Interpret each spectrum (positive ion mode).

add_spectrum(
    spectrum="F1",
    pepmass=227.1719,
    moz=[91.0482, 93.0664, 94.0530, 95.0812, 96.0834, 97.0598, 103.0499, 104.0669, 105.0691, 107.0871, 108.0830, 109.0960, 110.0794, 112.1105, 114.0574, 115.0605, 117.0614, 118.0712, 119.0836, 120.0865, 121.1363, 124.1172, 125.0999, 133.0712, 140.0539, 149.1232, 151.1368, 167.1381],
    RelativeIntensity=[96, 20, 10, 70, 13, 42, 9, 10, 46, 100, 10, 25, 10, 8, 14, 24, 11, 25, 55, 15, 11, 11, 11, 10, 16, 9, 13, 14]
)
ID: Fragments with one fitting formula: 112.1105 C7H14N+. Retention 943 s.

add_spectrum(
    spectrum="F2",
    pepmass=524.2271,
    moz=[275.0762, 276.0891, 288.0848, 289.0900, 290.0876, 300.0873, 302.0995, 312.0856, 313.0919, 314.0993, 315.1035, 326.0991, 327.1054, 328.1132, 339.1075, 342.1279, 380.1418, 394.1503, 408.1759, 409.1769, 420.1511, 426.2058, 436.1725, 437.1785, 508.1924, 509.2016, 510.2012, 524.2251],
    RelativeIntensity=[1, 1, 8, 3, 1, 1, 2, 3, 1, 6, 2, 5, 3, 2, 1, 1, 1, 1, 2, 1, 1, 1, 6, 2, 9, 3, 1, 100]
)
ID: Formula candidates: C29H34NO8+ 0.37. Retention 946 s.

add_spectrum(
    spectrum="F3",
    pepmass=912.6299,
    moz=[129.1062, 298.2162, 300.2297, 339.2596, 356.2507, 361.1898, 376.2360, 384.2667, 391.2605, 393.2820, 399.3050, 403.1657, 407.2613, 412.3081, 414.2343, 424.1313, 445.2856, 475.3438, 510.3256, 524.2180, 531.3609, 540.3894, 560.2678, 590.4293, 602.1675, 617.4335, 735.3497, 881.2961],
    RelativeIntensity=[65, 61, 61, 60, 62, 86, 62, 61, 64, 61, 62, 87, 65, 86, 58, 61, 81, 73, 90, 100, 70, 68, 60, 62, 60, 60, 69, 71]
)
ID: Best ion formula, uncertain: C52H86N3O10+. This ion alone may not settle the call. Confidence 0.71. Retention 949 s.
Peaks:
540.3894 = C30H54NO7+
524.2180 = C24H34N3O10+
475.3438 = C29H47O5+
407.2613 = C20H39O8+
393.2820 = C20H41O7+
376.2360 = C24H30N3O+
356.2507 = C18H34N3O4+
339.2596 = C19H35N2O3+
298.2162 = C20H28NO+

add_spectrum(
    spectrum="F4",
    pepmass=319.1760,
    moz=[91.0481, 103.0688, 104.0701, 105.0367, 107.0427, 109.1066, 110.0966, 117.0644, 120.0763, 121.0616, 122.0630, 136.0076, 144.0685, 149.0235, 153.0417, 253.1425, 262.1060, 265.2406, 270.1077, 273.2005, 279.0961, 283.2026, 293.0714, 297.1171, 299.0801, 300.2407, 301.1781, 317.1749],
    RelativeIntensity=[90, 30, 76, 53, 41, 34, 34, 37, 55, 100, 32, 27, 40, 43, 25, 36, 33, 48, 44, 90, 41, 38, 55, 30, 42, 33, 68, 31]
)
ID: Fragments with one fitting formula: 110.0966 C7H12N+, 104.0701 C4H10NO2+. Retention 957 s.

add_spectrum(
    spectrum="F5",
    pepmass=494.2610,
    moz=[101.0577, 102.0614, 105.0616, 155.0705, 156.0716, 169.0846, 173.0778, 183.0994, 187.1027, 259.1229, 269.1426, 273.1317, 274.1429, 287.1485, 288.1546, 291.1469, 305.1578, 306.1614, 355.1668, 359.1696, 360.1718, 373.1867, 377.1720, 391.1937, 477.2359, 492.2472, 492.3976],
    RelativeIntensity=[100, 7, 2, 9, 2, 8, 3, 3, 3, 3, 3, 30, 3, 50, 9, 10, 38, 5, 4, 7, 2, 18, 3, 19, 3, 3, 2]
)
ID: Unknown. Retention 974 s.

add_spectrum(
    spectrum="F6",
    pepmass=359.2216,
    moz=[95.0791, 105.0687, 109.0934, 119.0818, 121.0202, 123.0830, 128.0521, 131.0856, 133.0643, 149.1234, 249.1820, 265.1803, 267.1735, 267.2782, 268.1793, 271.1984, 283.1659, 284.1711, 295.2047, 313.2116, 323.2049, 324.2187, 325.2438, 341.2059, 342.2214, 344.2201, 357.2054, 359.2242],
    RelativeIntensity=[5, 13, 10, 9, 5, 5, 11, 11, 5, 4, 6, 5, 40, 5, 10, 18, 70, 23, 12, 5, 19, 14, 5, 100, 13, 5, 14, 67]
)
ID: Likely formula C22H30O4 ([M+H]+, ion C22H31O4+). Confidence 0.87. Retention 983 s.
Peaks:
359.2242 = precursor
341.2059 = C22H29O3+ (H2O lost)
313.2116 = C21H29O2+ (CH2O2 lost)
295.2047 = C21H27O+ (CH2O2 + H2O lost)
283.1659 = C19H23O2+ (C3H8O2 lost)
267.1735 = C19H23O+ (C3H8O3 lost)
265.1803 = C16H25O3+ (C6H6O lost)
249.1820 = C16H25O2+
133.0643 = C9H9O+
131.0856 = C10H11+
105.0687 = C8H9+
Structure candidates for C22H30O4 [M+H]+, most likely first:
34% Canrenoic acid, CC12CCC(=O)C=C1C=CC1C2CCC2(C)C1CCC2(O)CCC(=O)O
66% other

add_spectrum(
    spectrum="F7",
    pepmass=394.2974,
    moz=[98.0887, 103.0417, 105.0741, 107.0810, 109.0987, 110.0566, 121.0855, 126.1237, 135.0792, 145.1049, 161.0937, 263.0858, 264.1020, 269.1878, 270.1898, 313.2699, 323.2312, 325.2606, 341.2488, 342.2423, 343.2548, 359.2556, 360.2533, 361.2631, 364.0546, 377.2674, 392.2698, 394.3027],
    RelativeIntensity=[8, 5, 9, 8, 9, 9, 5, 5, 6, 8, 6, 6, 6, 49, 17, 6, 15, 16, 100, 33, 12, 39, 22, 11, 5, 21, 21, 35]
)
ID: Best ion formula, uncertain: C23H40NO4+. Confidence 0.84. Retention 990 s.
Peaks:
377.2674 = C23H37O4+ (NH3 lost)
360.2533 = C22H34NO3+ (CH6O lost)
359.2556 = C23H35O3+ (H2O + NH3 lost)
342.2423 = C22H32NO2+ (CH8O2 lost)
341.2488 = C23H33O2+ (2 H2O + NH3 lost)
313.2699 = C19H37O3+ (C4H3NO lost)
161.0937 = C11H13O+
135.0792 = C9H11O+
121.0855 = C5H13O3+

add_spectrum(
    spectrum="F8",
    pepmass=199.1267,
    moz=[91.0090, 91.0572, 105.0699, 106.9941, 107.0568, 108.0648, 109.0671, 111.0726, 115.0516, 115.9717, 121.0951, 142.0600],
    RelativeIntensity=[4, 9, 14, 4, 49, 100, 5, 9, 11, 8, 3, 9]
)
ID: Fragments with one fitting formula: 108.0648 C3H10NO3+. Retention 990 s.

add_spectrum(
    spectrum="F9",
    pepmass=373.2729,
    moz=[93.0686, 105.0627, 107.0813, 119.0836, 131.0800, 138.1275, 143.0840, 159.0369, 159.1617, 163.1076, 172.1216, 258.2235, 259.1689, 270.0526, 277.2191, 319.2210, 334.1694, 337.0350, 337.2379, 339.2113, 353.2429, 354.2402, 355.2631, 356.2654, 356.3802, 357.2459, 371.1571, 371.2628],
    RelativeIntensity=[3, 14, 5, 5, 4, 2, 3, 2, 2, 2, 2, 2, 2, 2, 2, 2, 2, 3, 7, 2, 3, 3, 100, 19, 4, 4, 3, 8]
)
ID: Likely formula C24H36O3 ([M+H]+, ion C24H37O3+). Class: Steroids and steroid derivatives. Confidence 0.78. Retention 992 s.
Peaks:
355.2631 = C24H35O2+ (H2O lost)
119.0836 = C9H11+

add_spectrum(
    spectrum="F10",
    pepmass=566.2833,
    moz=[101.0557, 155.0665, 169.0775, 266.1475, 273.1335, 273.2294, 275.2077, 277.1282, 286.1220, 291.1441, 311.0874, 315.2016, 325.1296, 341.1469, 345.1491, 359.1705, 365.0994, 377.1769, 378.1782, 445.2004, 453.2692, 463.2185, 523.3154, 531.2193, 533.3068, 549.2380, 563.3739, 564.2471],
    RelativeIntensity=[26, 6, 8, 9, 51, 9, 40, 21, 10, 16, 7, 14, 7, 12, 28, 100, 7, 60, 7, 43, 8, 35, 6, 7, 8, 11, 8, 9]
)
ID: Formula candidates: C25H44NO13+ 0.30. Retention 995 s.

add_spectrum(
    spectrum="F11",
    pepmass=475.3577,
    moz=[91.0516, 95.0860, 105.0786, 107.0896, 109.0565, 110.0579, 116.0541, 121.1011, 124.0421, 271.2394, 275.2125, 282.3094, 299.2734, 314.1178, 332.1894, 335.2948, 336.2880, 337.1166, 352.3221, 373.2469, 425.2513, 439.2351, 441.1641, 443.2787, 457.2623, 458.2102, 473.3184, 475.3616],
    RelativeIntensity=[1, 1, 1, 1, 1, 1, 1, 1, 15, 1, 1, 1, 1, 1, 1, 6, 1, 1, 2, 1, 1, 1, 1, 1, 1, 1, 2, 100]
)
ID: Fragments with one fitting formula: 121.1011 C9H13+. Formula candidates: C25H51N2O4S+ 0.13. Retention 999 s.

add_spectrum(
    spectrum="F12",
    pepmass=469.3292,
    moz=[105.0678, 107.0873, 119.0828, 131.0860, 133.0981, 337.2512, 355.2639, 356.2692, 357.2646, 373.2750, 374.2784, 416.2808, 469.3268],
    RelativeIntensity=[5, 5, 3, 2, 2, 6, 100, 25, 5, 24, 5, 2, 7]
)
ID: Formula candidates: C25H45N2O6+ 0.10. Retention 1003 s.

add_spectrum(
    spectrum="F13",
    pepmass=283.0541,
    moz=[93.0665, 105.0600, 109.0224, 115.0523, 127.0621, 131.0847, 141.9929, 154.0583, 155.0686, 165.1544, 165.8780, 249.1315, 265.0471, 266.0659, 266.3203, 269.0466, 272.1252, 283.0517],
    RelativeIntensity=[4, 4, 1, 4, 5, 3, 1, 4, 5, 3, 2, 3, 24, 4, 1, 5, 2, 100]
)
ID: Formula candidates: C11H11N2O7+ 0.19. Retention 1004 s.

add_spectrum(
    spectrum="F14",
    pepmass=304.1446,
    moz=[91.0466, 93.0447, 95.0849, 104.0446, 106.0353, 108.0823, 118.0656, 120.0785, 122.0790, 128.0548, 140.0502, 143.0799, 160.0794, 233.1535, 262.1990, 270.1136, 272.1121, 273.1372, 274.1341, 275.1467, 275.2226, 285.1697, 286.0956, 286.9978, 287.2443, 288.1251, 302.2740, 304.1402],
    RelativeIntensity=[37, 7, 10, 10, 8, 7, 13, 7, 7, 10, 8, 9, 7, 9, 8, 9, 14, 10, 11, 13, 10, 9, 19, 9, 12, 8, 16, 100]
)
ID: Precursor loses CH2O to 274.1341. Fragments with one fitting formula: 122.0790 C4H12NO3+. Retention 1005 s.

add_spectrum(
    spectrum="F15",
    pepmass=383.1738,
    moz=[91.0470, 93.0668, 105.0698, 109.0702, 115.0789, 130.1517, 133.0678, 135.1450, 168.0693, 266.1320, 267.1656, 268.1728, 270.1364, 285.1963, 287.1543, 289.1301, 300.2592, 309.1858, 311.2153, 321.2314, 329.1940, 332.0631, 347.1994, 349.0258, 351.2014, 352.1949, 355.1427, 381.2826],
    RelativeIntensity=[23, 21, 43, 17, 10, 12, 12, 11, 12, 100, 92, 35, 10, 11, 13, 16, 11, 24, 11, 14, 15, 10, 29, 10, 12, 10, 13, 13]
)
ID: Precursor loses C2H4 to 355.1427, H3PO4 to 285.1963. Retention 1005 s.

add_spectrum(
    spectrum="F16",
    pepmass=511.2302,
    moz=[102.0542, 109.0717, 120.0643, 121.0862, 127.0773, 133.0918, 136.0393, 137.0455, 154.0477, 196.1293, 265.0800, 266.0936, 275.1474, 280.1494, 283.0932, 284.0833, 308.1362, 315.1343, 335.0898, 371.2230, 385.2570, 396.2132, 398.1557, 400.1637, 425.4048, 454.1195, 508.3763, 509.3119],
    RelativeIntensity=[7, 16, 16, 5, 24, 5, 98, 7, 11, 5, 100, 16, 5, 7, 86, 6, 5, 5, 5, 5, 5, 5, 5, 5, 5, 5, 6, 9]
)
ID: Likely formula C24H34N2O10 ([M+H]+, ion C24H35N2O10+). Confidence 0.81. Retention 1010 s.
Peaks:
398.1557 = C22H24NO6+
371.2230 = C23H31O4+
283.0932 = C12H15N2O6+
275.1474 = C13H23O6+
266.0936 = C20H12N+
265.0800 = C12H13N2O5+
154.0477 = C7H8NO3+
136.0393 = C7H6NO2+
121.0862 = C5H13O3+
120.0643 = C4H10NO3+
102.0542 = C4H8NO2+
Structure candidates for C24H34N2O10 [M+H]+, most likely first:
20% Antimycin B1, CC(C)CCC(=O)OC(C(C)OC(=O)C(NC(=O)c1cccc(NC=O)c1O)C(C)O)C(C)C(=O)O
3% CCC(C)C(=O)OC(C(C)O)C(CC)C(=O)OC(C)C(NC(=O)c1cccc(NC=O)c1O)C(=O)O (in silico)
77% other

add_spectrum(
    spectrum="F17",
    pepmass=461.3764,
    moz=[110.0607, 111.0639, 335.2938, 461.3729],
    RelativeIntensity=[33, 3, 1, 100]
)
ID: Formula candidates: C28H49N2O3+ 0.50. Retention 1013 s.

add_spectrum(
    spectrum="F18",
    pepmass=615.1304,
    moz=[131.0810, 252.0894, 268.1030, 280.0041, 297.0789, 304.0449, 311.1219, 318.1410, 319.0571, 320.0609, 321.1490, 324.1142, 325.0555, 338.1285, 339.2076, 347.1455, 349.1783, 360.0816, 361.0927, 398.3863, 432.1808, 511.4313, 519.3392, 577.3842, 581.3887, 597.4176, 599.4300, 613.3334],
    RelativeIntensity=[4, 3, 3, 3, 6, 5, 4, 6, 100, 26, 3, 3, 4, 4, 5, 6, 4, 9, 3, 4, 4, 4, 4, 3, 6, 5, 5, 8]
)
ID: Formula candidates: C27H28NaO15+ 0.15. Retention 1014 s.

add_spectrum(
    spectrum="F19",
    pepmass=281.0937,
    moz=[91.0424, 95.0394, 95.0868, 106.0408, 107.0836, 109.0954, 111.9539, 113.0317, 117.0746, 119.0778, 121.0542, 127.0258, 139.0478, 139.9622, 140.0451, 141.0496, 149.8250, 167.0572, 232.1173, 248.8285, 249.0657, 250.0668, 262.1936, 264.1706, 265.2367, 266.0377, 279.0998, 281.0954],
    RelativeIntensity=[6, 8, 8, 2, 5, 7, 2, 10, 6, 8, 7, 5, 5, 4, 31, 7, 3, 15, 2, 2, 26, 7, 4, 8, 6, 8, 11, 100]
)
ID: Precursor loses CH4O to 249.0657. Fragments with one fitting formula: 95.0868 C7H11+. Retention 1017 s.

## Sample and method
Organism: Bacteria (unidentified marine isolate)
MS platform: micrOTOF-Q II
Study design: Marine bacteria isolates were grown in A1 liquid medium and extracted with ethyl acetate for molecular networking. Isolates are annotated with insecticidal and cytotoxic activity and origin.
Extract: ethyl acetate
Material: bacterial culture extract
Medium: A1 liquid medium
Method: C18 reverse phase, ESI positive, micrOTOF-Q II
Insecticidal activity class: C
Data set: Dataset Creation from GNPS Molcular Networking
